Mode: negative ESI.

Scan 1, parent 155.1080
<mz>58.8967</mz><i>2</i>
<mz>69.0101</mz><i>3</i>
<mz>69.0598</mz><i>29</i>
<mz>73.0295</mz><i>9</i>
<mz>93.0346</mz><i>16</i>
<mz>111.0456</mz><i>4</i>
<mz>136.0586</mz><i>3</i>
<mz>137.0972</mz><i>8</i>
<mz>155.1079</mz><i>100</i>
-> Composition C9H15O2-; not identified further. Estimated probability 0.97. Energy setting: 27.5.
Peaks: 155.1079 C9H15O2- precursor; 137.0972 C9H13O- (loss of H2O); 111.0456 C6H7O2- (loss of C3H8); 93.0346 C6H5O- (loss of C3H10O); 73.0295 C3H5O2- (loss of C6H10)

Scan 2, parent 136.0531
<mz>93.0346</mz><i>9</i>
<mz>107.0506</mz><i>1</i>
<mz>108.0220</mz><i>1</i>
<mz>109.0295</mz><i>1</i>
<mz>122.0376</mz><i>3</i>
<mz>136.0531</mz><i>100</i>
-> Precursor loses C2H4 to 108.0220. Small ions: 109.0295 C6H5O2-, 107.0506 C7H7O-, 93.0346 C6H5O-. Commonly read as 93.0346 (phenolate), though other structures fit. No confident formula. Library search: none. Energy setting: 27.5.

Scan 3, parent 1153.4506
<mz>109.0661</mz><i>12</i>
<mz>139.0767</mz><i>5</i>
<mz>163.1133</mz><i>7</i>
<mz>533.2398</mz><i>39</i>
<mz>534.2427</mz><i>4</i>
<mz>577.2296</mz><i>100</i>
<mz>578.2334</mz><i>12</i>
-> Small ions: 163.1133 C11H15O-, 109.0661 C7H9O-. No confident formula. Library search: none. Energy setting: 27.5.

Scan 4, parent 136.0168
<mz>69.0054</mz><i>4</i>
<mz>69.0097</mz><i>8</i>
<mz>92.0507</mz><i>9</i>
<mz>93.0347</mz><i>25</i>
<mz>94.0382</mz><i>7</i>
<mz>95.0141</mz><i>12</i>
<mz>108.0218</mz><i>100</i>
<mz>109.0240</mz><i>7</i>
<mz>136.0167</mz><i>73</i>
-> Precursor loses CO to 108.0218. Small ions: 95.0141 C5H3O2-, 69.0097 C2HN2O-. Formula candidates: C3H7NO3P- (score 0.29, explains 36%). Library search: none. Energy setting: 27.5.

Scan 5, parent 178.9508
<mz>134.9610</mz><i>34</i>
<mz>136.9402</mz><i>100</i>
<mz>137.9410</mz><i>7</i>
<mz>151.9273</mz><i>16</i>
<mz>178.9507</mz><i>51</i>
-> Likely inorganic or metal-containing ion. Estimated probability 0.80. Energy setting: 27.5.

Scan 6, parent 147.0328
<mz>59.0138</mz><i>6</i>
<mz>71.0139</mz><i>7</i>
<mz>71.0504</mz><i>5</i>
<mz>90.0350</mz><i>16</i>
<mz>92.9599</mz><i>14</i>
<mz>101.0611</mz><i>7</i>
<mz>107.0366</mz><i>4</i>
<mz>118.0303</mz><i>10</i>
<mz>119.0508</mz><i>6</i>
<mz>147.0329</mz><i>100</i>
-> Small ions: 107.0366 C4H3N4-, 90.0350 C6H4N-, 71.0504 C4H7O-. No confident formula. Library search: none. Energy setting: 27.5.

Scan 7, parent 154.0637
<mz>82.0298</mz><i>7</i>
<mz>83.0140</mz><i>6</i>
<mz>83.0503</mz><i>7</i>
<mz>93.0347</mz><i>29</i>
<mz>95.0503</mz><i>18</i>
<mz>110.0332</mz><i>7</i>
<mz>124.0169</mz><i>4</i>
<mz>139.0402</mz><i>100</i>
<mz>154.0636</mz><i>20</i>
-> Small ions: 83.0140 C4H3O2-, 82.0298 C4H4NO-. Formula candidates: C4H13NO3P- (score 0.71, explains 72%). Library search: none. Energy setting: 27.5.

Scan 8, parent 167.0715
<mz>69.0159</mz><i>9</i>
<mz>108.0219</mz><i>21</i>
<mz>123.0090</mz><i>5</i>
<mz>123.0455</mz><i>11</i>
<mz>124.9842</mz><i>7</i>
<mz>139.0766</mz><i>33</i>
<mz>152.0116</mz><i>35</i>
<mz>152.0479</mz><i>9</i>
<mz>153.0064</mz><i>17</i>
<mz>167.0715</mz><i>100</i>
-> Composition C9H11O3-; not identified further. Estimated probability 0.98. Energy setting: 27.5.
Peaks: 167.0715 C9H11O3- precursor; 152.0479 C8H8O3-•; 139.0766 C8H11O2- (loss of CO); 123.0455 C7H7O2- (loss of C2H4O); 108.0219 C6H4O2-•

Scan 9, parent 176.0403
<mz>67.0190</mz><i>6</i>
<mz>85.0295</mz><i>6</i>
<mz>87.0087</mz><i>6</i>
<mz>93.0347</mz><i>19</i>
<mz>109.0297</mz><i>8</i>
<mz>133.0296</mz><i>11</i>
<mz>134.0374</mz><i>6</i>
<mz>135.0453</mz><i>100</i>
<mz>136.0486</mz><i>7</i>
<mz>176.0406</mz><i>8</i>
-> Small ions: 87.0087 C3H3O3-, 85.0295 C4H5O2-, 67.0190 C4H3O-. No confident formula. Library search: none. Energy setting: 27.5.

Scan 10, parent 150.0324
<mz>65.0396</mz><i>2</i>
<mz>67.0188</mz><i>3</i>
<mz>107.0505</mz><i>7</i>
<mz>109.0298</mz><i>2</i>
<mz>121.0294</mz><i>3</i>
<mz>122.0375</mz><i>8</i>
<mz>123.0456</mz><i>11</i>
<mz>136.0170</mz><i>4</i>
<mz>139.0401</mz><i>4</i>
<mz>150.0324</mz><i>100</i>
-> Precursor loses CO to 122.0375. Small ions: 121.0294 C7H5O2-, 109.0298 C6H5O2-, 67.0188 C4H3O-. No confident formula. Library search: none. Energy setting: 27.5.

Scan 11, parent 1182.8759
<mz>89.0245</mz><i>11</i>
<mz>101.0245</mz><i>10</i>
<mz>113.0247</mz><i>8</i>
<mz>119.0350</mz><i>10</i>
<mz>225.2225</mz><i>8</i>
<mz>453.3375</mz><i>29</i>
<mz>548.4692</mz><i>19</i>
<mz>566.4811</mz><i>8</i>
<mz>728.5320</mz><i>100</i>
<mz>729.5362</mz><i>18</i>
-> Small ions: 119.0350 C4H7O4-, 113.0247 C5H5O3-, 101.0245 C4H5O3-, 89.0245 C3H5O3-. No confident formula. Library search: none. Energy setting: 27.5.

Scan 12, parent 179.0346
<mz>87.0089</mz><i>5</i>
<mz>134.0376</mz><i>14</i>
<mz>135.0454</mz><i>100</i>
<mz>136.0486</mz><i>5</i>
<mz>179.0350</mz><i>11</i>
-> Likely Caffeic acid, O=C(O)C=Cc1ccc(O)c(O)c1 (C9H8O4, [M-H]-). Estimated probability 0.87. Energy setting: 27.5.
Peaks: 179.0350 C9H7O4- precursor; 135.0454 C8H7O2- (loss of CO2); 134.0376 C8H6O2-•; 87.0089 C3H3O3- (loss of C6H4O)
Possible structures for C9H8O4 [M-H]- (probability): Caffeic acid, O=C(O)C=Cc1ccc(O)c(O)c1 0.87; none of these 0.13

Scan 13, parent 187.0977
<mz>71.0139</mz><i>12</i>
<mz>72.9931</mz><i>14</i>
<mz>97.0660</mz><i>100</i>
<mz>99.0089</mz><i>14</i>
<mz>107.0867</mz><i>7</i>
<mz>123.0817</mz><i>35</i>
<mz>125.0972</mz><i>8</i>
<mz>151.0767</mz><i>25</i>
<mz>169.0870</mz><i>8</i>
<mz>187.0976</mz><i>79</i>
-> Tentatively the lipid FA 9:1;O2 (C9H16O4, [M-H]-). Estimated probability 0.58. Energy setting: 27.5.
Peaks: 187.0976 C9H15O4- precursor; 169.0870 C9H13O3- (loss of H2O); 151.0767 C9H11O2- (loss of 2 H2O); 125.0972 C8H13O- (loss of CH2O3); 123.0817 C8H11O- (loss of CH2O2 + H2O); 107.0867 C8H11- (loss of CH4O4); 99.0089 C4H3O3- (loss of C5H12O); 97.0660 C6H9O- (loss of C3H6O3); 72.9931 C2HO3-; 71.0139 C3H3O2-

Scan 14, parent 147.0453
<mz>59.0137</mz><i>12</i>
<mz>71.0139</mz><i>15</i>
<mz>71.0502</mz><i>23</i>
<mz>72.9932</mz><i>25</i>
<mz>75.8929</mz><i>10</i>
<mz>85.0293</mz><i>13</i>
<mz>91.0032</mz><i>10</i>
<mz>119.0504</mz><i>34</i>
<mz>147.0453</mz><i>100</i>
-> Composition C9H7O2-; not identified further. Energy setting: 27.5.

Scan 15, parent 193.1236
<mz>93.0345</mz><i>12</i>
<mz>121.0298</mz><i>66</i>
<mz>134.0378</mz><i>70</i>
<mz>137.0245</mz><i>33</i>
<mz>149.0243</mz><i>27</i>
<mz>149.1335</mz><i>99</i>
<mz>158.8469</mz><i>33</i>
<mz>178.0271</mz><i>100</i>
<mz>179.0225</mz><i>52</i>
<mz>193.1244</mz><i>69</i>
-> C12H17O2-; most likely C12H18O2 as [M-H]-. No structure assigned. Energy setting: 27.5.

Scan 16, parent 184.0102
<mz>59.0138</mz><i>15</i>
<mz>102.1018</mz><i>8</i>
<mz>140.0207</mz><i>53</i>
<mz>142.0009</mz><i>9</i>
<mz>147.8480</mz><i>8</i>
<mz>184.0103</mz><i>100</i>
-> Precursor loses C2H2O to 142.0009, CO2 to 140.0207. Formula candidates: C4H10NO3S2- (score 0.30, explains 72%). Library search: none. Energy setting: 27.5.

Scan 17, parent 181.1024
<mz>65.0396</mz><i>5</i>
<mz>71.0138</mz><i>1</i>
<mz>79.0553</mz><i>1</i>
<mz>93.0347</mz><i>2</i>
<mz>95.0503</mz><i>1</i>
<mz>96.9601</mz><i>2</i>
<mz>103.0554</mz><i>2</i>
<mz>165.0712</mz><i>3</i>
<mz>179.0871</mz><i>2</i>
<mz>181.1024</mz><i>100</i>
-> Composition C14H13-; not identified further. Energy setting: 27.5.

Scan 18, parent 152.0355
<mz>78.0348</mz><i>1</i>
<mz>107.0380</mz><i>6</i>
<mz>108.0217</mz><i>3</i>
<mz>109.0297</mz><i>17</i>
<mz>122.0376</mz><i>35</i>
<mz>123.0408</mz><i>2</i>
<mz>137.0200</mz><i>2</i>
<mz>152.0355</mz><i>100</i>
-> Composition C7H6NO3-; not identified further. Energy setting: 27.5.

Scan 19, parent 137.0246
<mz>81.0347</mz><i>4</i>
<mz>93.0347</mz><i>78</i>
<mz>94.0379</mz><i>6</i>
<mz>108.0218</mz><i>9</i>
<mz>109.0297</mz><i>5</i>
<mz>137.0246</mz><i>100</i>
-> Tentative composition C7H5O3-. This spectrum alone may not be enough to confirm it. Estimated probability 0.84. Energy setting: 27.5.
Peaks: 137.0246 C7H5O3- precursor; 109.0297 C6H5O2- (loss of CO); 108.0218 C6H4O2-•; 93.0347 C6H5O- (loss of CO2); 81.0347 C5H5O- (loss of C2O2)
Possible structures for C7H6O3 [M-H]- (probability): Salicylic acid, O=C(O)c1ccccc1O 0.30; 4-Hydroxybenzoic acid, O=C(O)c1ccc(O)cc1 0.05; 3,4-Dihydroxybenzaldehyde, O=Cc1ccc(O)c(O)c1 0.03; none of these 0.62

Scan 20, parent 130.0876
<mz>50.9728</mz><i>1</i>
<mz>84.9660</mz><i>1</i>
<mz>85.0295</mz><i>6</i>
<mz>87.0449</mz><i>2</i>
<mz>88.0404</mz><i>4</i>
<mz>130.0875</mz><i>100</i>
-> C6H12NO2-; most likely C6H13NO2 as [M-H]-. No structure assigned. Estimated probability 0.79. Energy setting: 27.5.
Peaks: 130.0875 C6H12NO2- precursor; 88.0404 C3H6NO2- (loss of C3H6); 87.0449 C4H7O2- (loss of C2H5N); 85.0295 C4H5O2- (loss of C2H7N)

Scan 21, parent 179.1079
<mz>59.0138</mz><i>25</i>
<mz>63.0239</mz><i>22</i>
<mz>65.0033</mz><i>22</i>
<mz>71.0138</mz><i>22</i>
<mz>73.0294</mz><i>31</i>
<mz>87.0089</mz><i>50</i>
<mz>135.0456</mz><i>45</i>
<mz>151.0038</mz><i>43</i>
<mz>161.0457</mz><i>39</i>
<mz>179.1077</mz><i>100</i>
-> Tentative composition C11H15O2-. Estimated probability 0.85. Energy setting: 27.5.
Peaks: 179.1077 C11H15O2- precursor; 135.0456 C8H7O2- (loss of C3H8); 73.0294 C3H5O2-; 71.0138 C3H3O2-; 65.0033 C4HO-; 63.0239 C5H3-; 59.0138 C2H3O2-

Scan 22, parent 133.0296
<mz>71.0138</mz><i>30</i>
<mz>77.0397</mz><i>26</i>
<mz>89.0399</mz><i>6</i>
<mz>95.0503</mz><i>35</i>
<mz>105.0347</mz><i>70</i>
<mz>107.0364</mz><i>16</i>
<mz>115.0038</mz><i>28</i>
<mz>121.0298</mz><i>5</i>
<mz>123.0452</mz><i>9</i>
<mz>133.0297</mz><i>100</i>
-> C8H5O2-; most likely C8H6O2 as [M-H]-. No structure assigned. Energy setting: 27.5.

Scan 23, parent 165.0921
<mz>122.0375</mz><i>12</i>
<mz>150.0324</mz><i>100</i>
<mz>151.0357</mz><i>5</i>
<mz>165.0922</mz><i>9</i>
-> Composition C10H13O2-; not identified further. Much of the strong signal is not assigned to this ion. Energy setting: 27.5.

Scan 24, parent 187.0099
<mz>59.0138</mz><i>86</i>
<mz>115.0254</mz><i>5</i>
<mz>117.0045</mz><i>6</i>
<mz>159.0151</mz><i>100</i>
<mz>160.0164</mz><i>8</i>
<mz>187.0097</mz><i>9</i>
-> Precursor loses CO to 159.0151. No confident formula. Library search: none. Energy setting: 27.5.

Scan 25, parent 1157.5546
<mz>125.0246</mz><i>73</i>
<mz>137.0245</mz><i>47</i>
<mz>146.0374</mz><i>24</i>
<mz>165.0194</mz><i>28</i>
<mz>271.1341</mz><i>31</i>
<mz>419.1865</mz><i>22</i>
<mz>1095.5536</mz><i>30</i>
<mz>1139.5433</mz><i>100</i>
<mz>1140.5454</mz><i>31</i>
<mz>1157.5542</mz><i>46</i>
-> Precursor loses H2O to 1139.5433. Small ions: 125.0246 C6H5O3-. No confident formula. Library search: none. Energy setting: 27.5.

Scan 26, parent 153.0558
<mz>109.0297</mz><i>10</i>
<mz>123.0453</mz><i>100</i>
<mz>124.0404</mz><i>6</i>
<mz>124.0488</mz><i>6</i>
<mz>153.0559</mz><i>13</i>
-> Tentatively Hydroxytyrosol, OCCc1ccc(O)c(O)c1 (C8H10O3, [M-H]-). Estimated probability 0.68. Energy setting: 27.5.
Peaks: 153.0559 C8H9O3- precursor; 123.0453 C7H7O2- (loss of CH2O); 109.0297 C6H5O2- (loss of C2H4O)
Possible structures for C8H10O3 [M-H]- (probability): Hydroxytyrosol, OCCc1ccc(O)c(O)c1 0.68; 5-hydroxy-2-oxabicyclo[3.3.1]non-7-en-6-one, O=C1C=CC2CC1(O)CCO2 0.06; 4-hydroxy-4-(2-hydroxyethyl)cyclohexa-2,5-dien-1-one, O=C1C=CC(O)(CCO)C=C1 0.04; none of these 0.22

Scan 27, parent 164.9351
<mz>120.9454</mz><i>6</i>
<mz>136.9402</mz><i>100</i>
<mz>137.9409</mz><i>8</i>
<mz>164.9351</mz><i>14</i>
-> Likely inorganic or metal-containing ion. Estimated probability 0.80. Energy setting: 27.5.

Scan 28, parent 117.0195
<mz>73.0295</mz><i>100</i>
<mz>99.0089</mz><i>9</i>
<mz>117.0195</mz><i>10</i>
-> Likely Succinic acid, O=C(O)CCC(=O)O (C4H6O4, [M-H]-). Estimated probability 0.73. Energy setting: 27.5.
Peaks: 117.0195 C4H5O4- precursor; 99.0089 C4H3O3- (loss of H2O); 73.0295 C3H5O2- (loss of CO2)
Possible structures for C4H6O4 [M-H]- (probability): Succinic acid, O=C(O)CCC(=O)O 0.73; none of these 0.27

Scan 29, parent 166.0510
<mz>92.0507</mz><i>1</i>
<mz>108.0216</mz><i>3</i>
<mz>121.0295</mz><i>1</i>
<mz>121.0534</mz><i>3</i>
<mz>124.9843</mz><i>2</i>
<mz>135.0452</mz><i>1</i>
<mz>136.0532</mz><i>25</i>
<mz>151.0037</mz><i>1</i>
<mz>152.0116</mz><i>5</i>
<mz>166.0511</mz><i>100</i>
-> C8H8NO3-; most likely C8H9NO3 as [M-H]-. No structure assigned. Energy setting: 27.5.

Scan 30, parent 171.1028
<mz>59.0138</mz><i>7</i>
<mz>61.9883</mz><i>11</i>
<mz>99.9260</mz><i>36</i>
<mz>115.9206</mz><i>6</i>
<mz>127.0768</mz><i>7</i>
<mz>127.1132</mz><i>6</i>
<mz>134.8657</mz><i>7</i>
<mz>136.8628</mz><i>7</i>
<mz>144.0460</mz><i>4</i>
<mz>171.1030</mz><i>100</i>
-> Tentative composition C9H15O3-. This spectrum alone may not be enough to confirm it. Energy setting: 27.5.

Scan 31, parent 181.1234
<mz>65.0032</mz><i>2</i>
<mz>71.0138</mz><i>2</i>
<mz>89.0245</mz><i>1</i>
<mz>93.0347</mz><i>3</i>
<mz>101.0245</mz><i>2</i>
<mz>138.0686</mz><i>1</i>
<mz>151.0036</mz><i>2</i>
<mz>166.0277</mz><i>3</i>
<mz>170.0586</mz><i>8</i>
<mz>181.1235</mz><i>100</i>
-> Composition C11H17O2-; not identified further. Energy setting: 27.5.

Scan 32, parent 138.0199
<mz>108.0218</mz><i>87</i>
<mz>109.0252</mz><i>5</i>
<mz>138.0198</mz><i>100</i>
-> C6H4NO3-; most likely C6H5NO3 as [M-H]-. No structure assigned. Energy setting: 27.5.

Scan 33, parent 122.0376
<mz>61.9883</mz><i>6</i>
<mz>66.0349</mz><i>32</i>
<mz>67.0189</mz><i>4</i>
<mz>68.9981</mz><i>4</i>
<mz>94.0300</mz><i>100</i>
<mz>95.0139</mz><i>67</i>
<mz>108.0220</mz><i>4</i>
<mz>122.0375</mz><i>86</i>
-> Small ions: 95.0139 C5H3O2-, 94.0300 C5H4NO-, 66.0349 C4H4N-. No confident formula. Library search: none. Energy setting: 27.5.

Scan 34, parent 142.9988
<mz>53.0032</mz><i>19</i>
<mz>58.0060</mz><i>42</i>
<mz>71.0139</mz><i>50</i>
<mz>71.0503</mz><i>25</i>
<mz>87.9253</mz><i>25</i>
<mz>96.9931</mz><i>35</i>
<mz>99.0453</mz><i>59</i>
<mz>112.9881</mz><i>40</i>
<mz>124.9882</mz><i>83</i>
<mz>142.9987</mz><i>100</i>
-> Tentative composition C5H3O5-. This spectrum alone may not be enough to confirm it. Estimated probability 0.84. Energy setting: 27.5.
Peaks: 142.9987 C5H3O5- precursor; 112.9881 C4HO4- (loss of CH2O); 96.9931 C4HO3- (loss of CH2O2); 71.0139 C3H3O2- (loss of C2O3); 53.0032 C3HO- (loss of C2H2O4)

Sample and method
Organism listed for the study: Schisandra chinensis
Acquired on: Q Exactive
Study: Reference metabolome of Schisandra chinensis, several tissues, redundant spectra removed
